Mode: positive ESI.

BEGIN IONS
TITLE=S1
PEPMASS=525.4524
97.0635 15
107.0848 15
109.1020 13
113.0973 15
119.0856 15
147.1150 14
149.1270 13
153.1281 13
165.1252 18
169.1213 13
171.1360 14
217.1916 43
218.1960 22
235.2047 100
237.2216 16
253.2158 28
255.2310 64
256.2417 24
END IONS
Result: Best ion formula, uncertain: C32H61O5+. RT = 5.8 min.
Fragment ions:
  97.0635 C6H9O+
  107.0848 C8H11+
  109.1020 C8H13+
  113.0973 C7H13O+
  119.0856 C9H11+
  147.1150 C11H15+
  153.1281 C10H17O+
  165.1252 C11H17O+
  169.1213 C10H17O2+
  171.1360 C10H19O2+
  217.1916 C16H25+
  235.2047 C16H27O+
  237.2216 C16H29O+
  253.2158 C16H29O2+
  255.2310 C16H31O2+

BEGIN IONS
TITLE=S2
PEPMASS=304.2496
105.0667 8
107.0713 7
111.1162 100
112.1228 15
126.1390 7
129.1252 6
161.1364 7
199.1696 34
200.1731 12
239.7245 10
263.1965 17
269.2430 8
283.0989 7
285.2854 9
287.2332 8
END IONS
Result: Best ion formula, uncertain: C16H34NO4+. RT = 6.7 min.
Fragment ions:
  107.0713 C4H11O3+ (loss of C12H23NO)
  111.1162 C8H15+ (loss of C8H19NO4)
  129.1252 C8H17O+ (loss of C8H17NO3)
  199.1696 C12H23O2+ (loss of C4H11NO2)

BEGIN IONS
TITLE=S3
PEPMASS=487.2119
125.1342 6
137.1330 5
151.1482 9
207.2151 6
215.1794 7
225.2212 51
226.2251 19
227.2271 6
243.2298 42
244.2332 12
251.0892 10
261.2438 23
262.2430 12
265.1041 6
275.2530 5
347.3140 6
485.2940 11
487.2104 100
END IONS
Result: Best ion formula, uncertain: C20H41KNaO7S+. This ion alone may not settle the call. RT = 7.3 min.
Fragment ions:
  137.1330 C10H17+
  151.1482 C11H19+
  225.2212 C15H29O+
  243.2298 C15H31O2+
  261.2438 C15H33O3+
  487.2104 C20H41KNaO7S+ (precursor)

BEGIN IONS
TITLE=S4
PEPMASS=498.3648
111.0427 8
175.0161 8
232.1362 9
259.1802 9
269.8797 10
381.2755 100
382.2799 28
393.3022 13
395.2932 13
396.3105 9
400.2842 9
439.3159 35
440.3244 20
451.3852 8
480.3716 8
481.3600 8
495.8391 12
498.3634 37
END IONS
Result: Best ion formula, uncertain: C25H48N5O5+. This spectrum alone may not be enough to confirm it. RT = 7.9 min.
Fragment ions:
  111.0427 C6H7O2+
  259.1802 C16H23N2O+
  439.3159 C24H43N2O5+ (loss of CH5N3)
  440.3244 C22H42N5O4+ (loss of C3H6O)
  498.3634 C25H48N5O5+ (precursor)

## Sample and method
Sample origin: Homo sapiens
MS platform: maXis
Preparation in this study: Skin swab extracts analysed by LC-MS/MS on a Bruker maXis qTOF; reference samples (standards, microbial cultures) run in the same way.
Material: skin swab
Data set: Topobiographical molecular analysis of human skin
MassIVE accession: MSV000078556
